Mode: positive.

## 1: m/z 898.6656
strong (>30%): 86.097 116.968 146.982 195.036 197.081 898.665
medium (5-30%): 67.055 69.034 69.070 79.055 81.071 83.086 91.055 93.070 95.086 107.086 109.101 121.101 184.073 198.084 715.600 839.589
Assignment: Probably PC O-44:6, C52H94NO7P, as [M+Na]+. This ion alone may not settle the call. tR 16.1 min.
Peak assignments: 67.055: C5H7+ | 69.034: C4H5O+ | 69.070: C5H9+ | 79.055: C6H7+ | 81.071: C6H9+ | 83.086: C6H11+ | 86.097: C5H12N+ | 91.055: C7H7+ | 93.070: C7H9+ | 95.086: C7H11+ | 107.086: C8H11+ | 109.101: C8H13+ | 121.101: C9H13+ | 146.982: C2H5NaO4P+ | 197.081: C10H13O4+ | 898.665: C52H94NNaO7P+ (precursor)

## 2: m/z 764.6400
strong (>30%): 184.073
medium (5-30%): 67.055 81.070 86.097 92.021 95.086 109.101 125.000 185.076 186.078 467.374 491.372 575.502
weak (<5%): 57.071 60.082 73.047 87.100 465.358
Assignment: By mass alone: 109.101 C8H13+, 95.086 C7H11+, 86.097 C5H12N+, 81.070 C6H9+, 67.055 C5H7+. Formula: undetermined. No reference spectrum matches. tR 15.8 min.

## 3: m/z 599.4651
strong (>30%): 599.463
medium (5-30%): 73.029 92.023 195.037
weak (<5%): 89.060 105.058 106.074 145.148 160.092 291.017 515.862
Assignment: By mass alone: 89.060 C4H9O2+, 73.029 C3H5O2+. Formula: undetermined. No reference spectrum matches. tR 9.0 min.

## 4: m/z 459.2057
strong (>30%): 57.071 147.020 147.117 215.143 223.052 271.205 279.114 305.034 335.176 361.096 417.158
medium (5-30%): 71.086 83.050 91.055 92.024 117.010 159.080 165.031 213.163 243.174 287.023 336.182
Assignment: Tentative composition C22H37O6P2+. tR 14.3 min.

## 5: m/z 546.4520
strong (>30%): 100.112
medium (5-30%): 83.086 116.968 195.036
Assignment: By mass alone: 100.112 C6H14N+, 83.086 C6H11+. Candidate ion formulas, none certain: C34H60NO4+ (score 0.47, explains 52%). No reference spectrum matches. tR 11.4 min.

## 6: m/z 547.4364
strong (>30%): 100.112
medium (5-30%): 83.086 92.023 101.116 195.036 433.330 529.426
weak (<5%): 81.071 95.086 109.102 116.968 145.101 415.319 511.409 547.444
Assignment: By mass alone: 100.112 C6H14N+, 83.086 C6H11+. Formula: undetermined. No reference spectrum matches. tR 8.1 min.

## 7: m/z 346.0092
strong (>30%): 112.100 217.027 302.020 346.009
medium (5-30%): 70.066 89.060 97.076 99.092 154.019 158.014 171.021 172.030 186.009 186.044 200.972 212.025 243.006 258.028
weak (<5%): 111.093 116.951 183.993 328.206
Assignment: Mass differences fit CO2 to 302.020. By mass alone: 99.092 C5H11N2+, 97.076 C5H9N2+, 89.060 C4H9O2+. Formula: undetermined. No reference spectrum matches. tR 9.7 min.

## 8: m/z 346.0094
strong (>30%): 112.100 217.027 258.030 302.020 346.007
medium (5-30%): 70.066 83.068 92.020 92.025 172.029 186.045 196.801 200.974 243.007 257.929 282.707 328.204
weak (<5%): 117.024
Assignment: Mass differences fit CO2 to 302.020. By mass alone: 70.066 C4H8N+. Formula: undetermined. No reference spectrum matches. tR 13.1 min.

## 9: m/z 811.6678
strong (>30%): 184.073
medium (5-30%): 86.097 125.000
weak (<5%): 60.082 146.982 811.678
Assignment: Probably SM 42:3;O2, C47H91N2O6P, as [M+H]+. tR 15.3 min.
Peak assignments: 86.097: C5H12N+ | 125.000: C2H6O4P+ | 184.073: C5H15NO4P+ | 811.678: C47H92N2O6P+ (precursor)

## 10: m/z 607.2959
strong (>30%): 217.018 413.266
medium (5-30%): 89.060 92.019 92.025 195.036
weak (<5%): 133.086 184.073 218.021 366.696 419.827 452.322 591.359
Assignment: By mass alone: 92.025 C4H2N3+, 89.060 C4H9O2+. Formula: undetermined. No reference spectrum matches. tR 10.0 min.

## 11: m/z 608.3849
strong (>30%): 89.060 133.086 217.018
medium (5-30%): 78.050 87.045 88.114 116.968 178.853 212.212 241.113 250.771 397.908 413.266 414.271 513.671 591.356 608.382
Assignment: [M+NH4]+ of C26H54O14; probably HO-PEG13-OH, OCCOCCOCCOCCOCCOCCOCCOCCOCCOCCOCCOCCOCCO or a near isomer. tR 8.5 min.
Peak assignments: 87.045: C4H7O2+ | 89.060: C4H9O2+ | 133.086: C6H13O3+ | 608.382: C26H58NO14+ (precursor)
Candidates for C26H54O14 [M+NH4]+, with the chance of each: HO-PEG13-OH, OCCOCCOCCOCCOCCOCCOCCOCCOCCOCCOCCOCCOCCO: 0.45 | none of these: 0.55

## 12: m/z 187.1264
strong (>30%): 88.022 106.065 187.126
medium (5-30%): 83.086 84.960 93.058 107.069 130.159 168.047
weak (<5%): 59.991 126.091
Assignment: Tentatively 3-cyclohexyl-1,1-dimethylthiourea, CN(C)C(=S)NC1CCCCC1 or a related isomer (C9H18N2S, [M+H]+). tR 15.3 min.
Peak assignments: 83.086: C6H11+ (loss of C3H8N2S) | 88.022: C3H6NS+ (loss of C6H13N) | 93.058: C6H7N+• | 187.126: C9H19N2S+ (precursor)
Candidates for C9H18N2S [M+H]+, with the chance of each: 3-cyclohexyl-1,1-dimethylthiourea, CN(C)C(=S)NC1CCCCC1: 0.36 | none of these: 0.64

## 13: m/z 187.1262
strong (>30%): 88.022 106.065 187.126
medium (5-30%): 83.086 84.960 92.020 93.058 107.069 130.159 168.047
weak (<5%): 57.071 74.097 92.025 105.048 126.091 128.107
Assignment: Tentatively 3-cyclohexyl-1,1-dimethylthiourea, CN(C)C(=S)NC1CCCCC1 or a related isomer (C9H18N2S, [M+H]+). tR 16.2 min.
Peak assignments: 83.086: C6H11+ (loss of C3H8N2S) | 88.022: C3H6NS+ (loss of C6H13N) | 93.058: C6H7N+• | 187.126: C9H19N2S+ (precursor)
Candidates for C9H18N2S [M+H]+, with the chance of each: 3-cyclohexyl-1,1-dimethylthiourea, CN(C)C(=S)NC1CCCCC1: 0.36 | none of these: 0.64

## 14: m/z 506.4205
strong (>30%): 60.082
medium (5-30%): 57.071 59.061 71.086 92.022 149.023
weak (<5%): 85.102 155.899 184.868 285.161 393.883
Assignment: Tentative composition C31H56NO4+. This spectrum alone may not be enough to confirm it. tR 16.2 min.
Peak assignments: 57.071: C4H9+ | 71.086: C5H11+ | 85.102: C6H13+

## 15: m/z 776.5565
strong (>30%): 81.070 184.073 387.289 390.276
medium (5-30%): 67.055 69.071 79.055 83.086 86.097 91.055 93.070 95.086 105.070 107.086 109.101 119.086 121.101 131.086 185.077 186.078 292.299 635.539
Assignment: Composition C45H79NO7P+; not identified further. tR 14.6 min.
Peak assignments: 67.055: C5H7+ | 69.071: C5H9+ | 79.055: C6H7+ | 81.070: C6H9+ | 83.086: C6H11+ | 86.097: C5H12N+ | 91.055: C7H7+ | 93.070: C7H9+ | 95.086: C7H11+ | 105.070: C8H9+ | 107.086: C8H11+ | 109.101: C8H13+ | 119.086: C9H11+ | 121.101: C9H13+ | 131.086: C10H11+ | 184.073: C5H15NO4P+

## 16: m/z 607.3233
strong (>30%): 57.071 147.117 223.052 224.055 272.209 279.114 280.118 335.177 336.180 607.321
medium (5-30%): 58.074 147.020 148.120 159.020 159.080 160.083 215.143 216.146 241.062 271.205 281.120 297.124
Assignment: Tentative composition C33H51O6P2+. The selected precursor is its M+2 isotope peak. tR 14.2 min.

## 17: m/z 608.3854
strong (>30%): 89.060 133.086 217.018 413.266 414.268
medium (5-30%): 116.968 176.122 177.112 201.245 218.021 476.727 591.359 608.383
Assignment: [M+NH4]+ of C26H54O14; probably HO-PEG13-OH, OCCOCCOCCOCCOCCOCCOCCOCCOCCOCCOCCOCCOCCO or a near isomer. tR 11.7 min.
Peak assignments: 89.060: C4H9O2+ | 133.086: C6H13O3+ | 177.112: C8H17O4+ | 591.359: C26H55O14+ (loss of NH3) | 608.383: C26H58NO14+ (precursor)
Candidates for C26H54O14 [M+NH4]+, with the chance of each: HO-PEG13-OH, OCCOCCOCCOCCOCCOCCOCCOCCOCCOCCOCCOCCOCCO: 0.36 | none of these: 0.64

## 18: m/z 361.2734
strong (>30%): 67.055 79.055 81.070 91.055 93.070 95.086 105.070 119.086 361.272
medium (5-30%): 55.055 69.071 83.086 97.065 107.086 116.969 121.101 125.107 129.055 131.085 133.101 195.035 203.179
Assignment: By mass alone: 131.085 C10H11+, 129.055 C6H9O3+, 125.107 C7H13N2+, 121.101 C9H13+, 119.086 C9H11+, 107.086 C8H11+, 105.070 C8H9+, 97.065 C6H9O+, 95.086 C7H11+, 93.070 C7H9+, 91.055 C7H7+, 83.086 C6H11+, 81.070 C6H9+, 79.055 C6H7+, 69.071 C5H9+, 67.055 C5H7+. Formula: undetermined. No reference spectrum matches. tR 13.1 min.

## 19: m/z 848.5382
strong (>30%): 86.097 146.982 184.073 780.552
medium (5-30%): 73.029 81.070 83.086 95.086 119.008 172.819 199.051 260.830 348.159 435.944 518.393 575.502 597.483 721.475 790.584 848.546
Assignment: By mass alone: 95.086 C7H11+, 86.097 C5H12N+, 83.086 C6H11+, 81.070 C6H9+, 73.029 C3H5O2+. Formula: undetermined. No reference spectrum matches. tR 14.0 min.

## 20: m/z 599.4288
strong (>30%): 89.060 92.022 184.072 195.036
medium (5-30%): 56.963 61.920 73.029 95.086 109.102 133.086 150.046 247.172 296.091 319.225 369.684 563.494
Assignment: By mass alone: 133.086 C6H13O3+, 109.102 C8H13+, 95.086 C7H11+, 89.060 C4H9O2+, 73.029 C3H5O2+. Formula: undetermined. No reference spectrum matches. tR 10.1 min.

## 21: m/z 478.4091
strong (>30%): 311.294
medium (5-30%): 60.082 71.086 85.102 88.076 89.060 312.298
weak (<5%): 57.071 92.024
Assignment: Likely formula C26H52O6 ([M+NH4]+, ion C26H56NO6+). Some main peaks are unassigned, so the spectrum may be mixed. tR 7.3 min.

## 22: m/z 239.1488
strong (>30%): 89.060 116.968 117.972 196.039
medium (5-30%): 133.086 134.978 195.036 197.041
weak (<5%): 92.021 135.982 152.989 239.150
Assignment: By mass alone: 133.086 C6H13O3+, 89.060 C4H9O2+. Formula: undetermined. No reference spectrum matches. tR 8.1 min.

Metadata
Acquired on: Q-Exactive MS
Study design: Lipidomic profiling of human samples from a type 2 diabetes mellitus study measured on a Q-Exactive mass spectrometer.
Run type: pooled QC
Title: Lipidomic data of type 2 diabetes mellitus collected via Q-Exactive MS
